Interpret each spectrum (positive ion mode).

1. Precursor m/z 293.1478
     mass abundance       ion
   83.049        20  C5H7O+
   84.080        21 C5H10N+
   86.096        21 C5H12N+
  120.080        22 C8H10N+
  124.075        14 C7H10NO+
  136.075        13 C8H10NO+
  159.079        12 C11H11O+
  187.087        27
  188.093        12
  205.096        14 C11H13N2O2+ loss of C4H8O2
  211.154        92
  215.082        32
  217.096        20 C12H13N2O2+ loss of C3H8O2
  217.132        49 C13H17N2O+ loss of C2H4O3
  231.111        18 C13H15N2O2+ loss of C2H6O2
  231.147        12 C14H19N2O+ loss of CH2O3
  233.092        44
  233.127        15 C13H17N2O2+ loss of C2H4O2
  243.111        20 C14H15N2O2+ loss of CH6O2
  247.104        16
  248.127        14 C14H18NO3+ loss of CH3NO
  249.122        18 C13H17N2O3+ loss of C2H4O
  261.086        26
  261.122       305 C14H17N2O3+ loss of CH4O
  265.152        13 C14H21N2O3+ loss of CO
  275.101        96
  275.137       165 C15H19N2O3+ loss of H2O
  293.148       999 precursor
Result: C15H21N2O4+; most likely C15H20N2O4 as [M+H]+. No structure assigned. It comes off at 179 s.

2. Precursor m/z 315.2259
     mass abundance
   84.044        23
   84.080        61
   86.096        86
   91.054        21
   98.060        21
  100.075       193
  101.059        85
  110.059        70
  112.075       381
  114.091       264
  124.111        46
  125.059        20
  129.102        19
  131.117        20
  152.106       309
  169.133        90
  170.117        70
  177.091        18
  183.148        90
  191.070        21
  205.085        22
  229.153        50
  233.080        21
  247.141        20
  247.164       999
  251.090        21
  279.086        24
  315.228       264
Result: Tentative formulas, best first: C16H31N2O4+ (91% of fragment height). If right, neutral C16H30N2O4, [M+H]+. Under C16H31N2O4+: peaks explained: 247.164 C11H23N2O4+, 229.153 C11H21N2O3+, 183.148 C10H19N2O+, 170.117 C9H16NO2+, 169.133 C9H17N2O+, 152.106 C9H14NO+, 124.111 C8H14N+, 114.091 C6H12NO+, 112.075 C6H10NO+, 110.059 C6H8NO+, 101.059 C5H9O2+, 100.075 C5H10NO+, 86.096 C5H12N+, 84.080 C5H10N+. Mass differences fit C5H8 to 247.164. It comes off at 181 s.

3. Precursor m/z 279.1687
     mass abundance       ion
   84.080        10
   86.096        82 C5H12N+
  103.054        15
  105.069        10
  120.080       999 C8H10N+
  132.101        46 C6H14NO2+
  149.022        55 C8H5O3+
  173.095        10
  175.122        11
  188.093        13
  203.117        71 C12H15N2O+ loss of C3H8O2
  233.129        16
  233.164        38
  234.111        14
  247.106       191
  247.142        17
  261.121        38
  261.157        28
  279.169       197 precursor
Result: Tentatively H-Phe-Leu-OH, CC(C)CC(NC(=O)C(N)Cc1ccccc1)C(=O)O or a related isomer (C15H22N2O3, [M+H]+). Likely class: Carboxylic acids and derivatives. It comes off at 184 s.

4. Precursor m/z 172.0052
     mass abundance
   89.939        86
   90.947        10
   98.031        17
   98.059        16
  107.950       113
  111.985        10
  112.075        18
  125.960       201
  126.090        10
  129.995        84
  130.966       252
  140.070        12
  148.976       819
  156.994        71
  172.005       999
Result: Likely inorganic or metal-containing ion. It comes off at 184 s.

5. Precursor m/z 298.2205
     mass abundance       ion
   81.069        39
   84.044        33
   84.080        45
   86.096       117
   87.044        52 C4H7O2+
   89.059       356 C4H9O2+
  103.075       487 C5H11O2+
  110.071        47
  120.080        84
  124.075        43
  133.085       305 C6H13O3+
  147.101       215 C7H15O3+
  162.089        35
  177.090        33
  177.111        75
  178.086        39
  195.121        44 C8H19O5+
  208.133        33
  224.163        48
  252.086        35
  252.122        65
  253.163       999 C11H25O6+ loss of C2H7N
  266.102        34
  280.084       115
  280.113       136
  280.156        38
  280.189       100
  298.225       122
Result: Best ion formula, uncertain: C13H32NO6+. It comes off at 185 s.

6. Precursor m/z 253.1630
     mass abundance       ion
   84.080        27
   86.096        44
   89.059       766 C4H9O2+
   93.069        33
   95.049        30
  103.075       999 C5H11O2+
  105.069        30
  119.085        34
  120.080        36
  124.075        30
  133.085       308 C6H13O3+
  147.079        45
  147.100       178 C7H15O3+
  161.095        29
  171.079        27
  175.074        37
  177.111        45 C8H17O4+ loss of C3H8O2
  189.090        41
  190.121        28
  193.048        35
  193.083        64
  207.100        29
  208.095        35
  217.085        37
  221.090        28
  235.096        29
  235.142        37
  253.160       112 precursor
Result: Tentatively 2,5,8,11,14-Pentaoxahexadecan-16-ol, COCCOCCOCCOCCOCCO or a related isomer (C11H24O6, [M+H]+). Likely class: Organooxygen compounds. It comes off at 185 s.
Structure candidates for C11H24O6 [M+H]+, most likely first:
- 2,5,8,11,14-Pentaoxahexadecan-16-ol, COCCOCCOCCOCCOCCO: 0.21
- something else: 0.79

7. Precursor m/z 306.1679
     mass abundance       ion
   83.073         9
   84.080        13 C5H10N+
   86.060        14 C4H8NO+
   86.096        16 C5H12N+
   96.080       127 C6H10N+
  119.085        16  C9H11+
  152.070        12 C8H10NO2+
  163.075         9
  173.060        17
  177.090        12 C11H13O2+
  191.069        13 C11H11O3+
  200.142        11 C14H18N+
  205.084        36 C12H13O3+
  210.126        10 C15H16N+ loss of C2H8O4
  214.085        33
  228.137        83 C15H18NO+ loss of C2H6O3
  256.132       118 C16H18NO2+ loss of CH6O2
  260.163        51 C16H22NO2+ loss of CH2O2
  260.199        15
  262.180        13
  262.215       108
  270.148        10 C17H20NO2+ loss of 2 H2O
  273.134        12
  274.142       223 C16H20NO3+ loss of CH4O
  288.122        22
  288.159       170
  288.193         9
  306.168       999 precursor
Result: C17H24NO4+; most likely C17H23NO4 as [M+H]+. No structure assigned. It comes off at 187 s.
Structure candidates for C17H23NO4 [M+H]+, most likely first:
- COC1CC=C2CCN3CCCC4(O)COC(=O)C=C4C23C1: 0.21
- COC1CC=C2CCN3CCCC4(CO)OC(=O)C=C4C23C1: 0.06
- CCC1=CC2CC3(OC(=O)C=C13)C1CCC(C(OC)OC)N21: 0.04
- COC(=O)CCC1CC2=CC(=O)OC23CC1N1CCCCC13 (in silico): 0.03
- something else: 0.66

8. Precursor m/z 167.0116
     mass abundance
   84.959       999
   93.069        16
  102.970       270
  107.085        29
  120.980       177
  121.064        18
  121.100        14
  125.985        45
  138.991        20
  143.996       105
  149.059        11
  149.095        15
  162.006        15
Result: Likely inorganic or metal-containing ion. It comes off at 188 s.

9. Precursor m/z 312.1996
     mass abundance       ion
   86.096        25
   88.039        25
   89.059       203 C4H9O2+
   95.085        30
  101.059        32
  117.054       999 C5H9O3+
  120.080        64
  121.085        27
  131.069        25
  133.085       231 C6H13O3+
  138.090        30
  145.085        36
  161.080        83 C7H13O4+
  161.095        39
  177.111        28
  179.090        25
  193.121        29
  207.122        45 C9H19O5+
  212.127        48 C11H18NO3+
  220.132        33
  248.090        25
  248.127        48
  266.137       156
  267.142       673 C11H23O7+ loss of C2H7N
  294.096        43
  294.132        35
  294.205        25
  295.173        49 C13H27O7+ loss of NH3
Result: C13H30NO7+; most likely C13H26O7 as [M+NH4]+. No structure assigned. It comes off at 189 s.

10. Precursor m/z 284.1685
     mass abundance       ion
   87.043        21
   89.059       173 C4H9O2+
  103.038        17
  117.054       999 C5H9O3+
  121.085        20
  131.069        19
  133.085       168 C6H13O3+
  161.080        60
  179.090        14
  207.121        24
  223.116        11
  235.116        10
  267.142       222 C11H23O7+ loss of NH3
Result: Tentatively COC(=O)COCCOCCOCCOCCO (C11H22O7, [M+NH4]+). Likely class: Carboxylic acids and derivatives. It comes off at 190 s.
Structure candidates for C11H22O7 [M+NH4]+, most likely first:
- COC(=O)COCCOCCOCCOCCO: 0.69
- something else: 0.31

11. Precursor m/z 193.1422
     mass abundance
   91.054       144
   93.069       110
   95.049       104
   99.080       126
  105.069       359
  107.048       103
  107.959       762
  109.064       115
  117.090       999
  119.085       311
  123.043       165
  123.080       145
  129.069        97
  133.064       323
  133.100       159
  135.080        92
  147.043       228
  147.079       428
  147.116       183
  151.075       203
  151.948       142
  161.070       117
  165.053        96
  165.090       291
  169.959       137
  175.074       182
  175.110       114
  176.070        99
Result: Best ion formula, uncertain: C9H21O4+. It comes off at 192 s.

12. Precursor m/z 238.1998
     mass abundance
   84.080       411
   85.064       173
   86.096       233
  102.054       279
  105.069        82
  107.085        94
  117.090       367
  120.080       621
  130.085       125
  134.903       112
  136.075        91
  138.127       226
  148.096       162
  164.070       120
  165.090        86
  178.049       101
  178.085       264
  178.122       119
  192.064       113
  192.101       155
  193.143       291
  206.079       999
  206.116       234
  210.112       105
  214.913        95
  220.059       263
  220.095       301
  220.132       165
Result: Best ion formula, uncertain: C11H28NO4+. The call may need more than this one scan. It comes off at 193 s.

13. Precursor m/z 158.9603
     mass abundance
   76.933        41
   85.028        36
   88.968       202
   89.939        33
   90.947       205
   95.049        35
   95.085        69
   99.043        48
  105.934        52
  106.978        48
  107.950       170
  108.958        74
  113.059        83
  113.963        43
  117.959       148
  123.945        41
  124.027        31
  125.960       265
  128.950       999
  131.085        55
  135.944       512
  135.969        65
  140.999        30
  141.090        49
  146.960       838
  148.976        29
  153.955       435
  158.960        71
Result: Likely inorganic or metal-containing ion. It comes off at 195 s.

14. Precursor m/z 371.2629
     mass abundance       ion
   83.085        18
   84.044        30
   84.080        17
   86.096        40
  100.075        52 C5H10NO+ from *CCCCC(N)=O
  100.111       147 C6H14N+
  111.043        85 C6H7O2+
  112.075        19
  128.070       163 C6H10NO2+ from *C(=O)CCCCC(N)=O
  129.065        24
  140.070        36
  147.115        17
  182.153       227 C11H20NO+
  192.136        19
  209.163        95 C12H21N2O+
  210.147       999 C12H20NO2+
  227.174       241 C12H23N2O2+ from *CCCCCCNC(=O)CCCCC(N)=O
  228.158        72 C12H22NO3+
  244.200       186 C12H26N3O2+ from *NCCCCCCNC(=O)CCCCC(N)=O
  289.106        14
  307.116        14
  335.111        14
  336.226        92 C18H30N3O3+ loss of H2O + NH3
  337.210       288
  353.124        14
  353.253        31
  354.236       379 C18H32N3O4+ loss of NH3
  371.263       283 precursor
Result: [M+H]+ of C18H34N4O4, probably N'-[6-[(6-amino-6-oxohexanoyl)amino]hexyl]hexanediamide, NC(=O)CCCCC(=O)NCCCCCCNC(=O)CCCCC(N)=O. It comes off at 196 s.
Structure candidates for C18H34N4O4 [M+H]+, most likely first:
- N'-[6-[(6-amino-6-oxohexanoyl)amino]hexyl]hexanediamide, NC(=O)CCCCC(=O)NCCCCCCNC(=O)CCCCC(N)=O: 0.76
- something else: 0.24

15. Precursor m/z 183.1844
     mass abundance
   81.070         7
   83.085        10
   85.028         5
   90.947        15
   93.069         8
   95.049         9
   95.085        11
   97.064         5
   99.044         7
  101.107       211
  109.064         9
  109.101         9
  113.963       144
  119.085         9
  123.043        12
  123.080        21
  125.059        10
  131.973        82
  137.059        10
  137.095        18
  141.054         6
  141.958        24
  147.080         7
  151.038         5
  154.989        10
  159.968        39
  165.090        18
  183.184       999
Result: C11H23N2+; most likely C11H22N2 as [M+H]+. No structure assigned. It comes off at 197 s.

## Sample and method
Source given for the study: environmental samples
Mass spectrometer: Q Exactive
Preparation in this study: Seawater DOM extracted by PPL solid-phase extraction; aerosol samples collected on filters; LC-MS/MS on Q Exactive; 10 uL injection for DOM.
Extract: PPL solid-phase extraction
Material: seawater dissolved organic matter
Bloom: 3
Setting: BEAST 2018 mesocosm experiment
Dataset: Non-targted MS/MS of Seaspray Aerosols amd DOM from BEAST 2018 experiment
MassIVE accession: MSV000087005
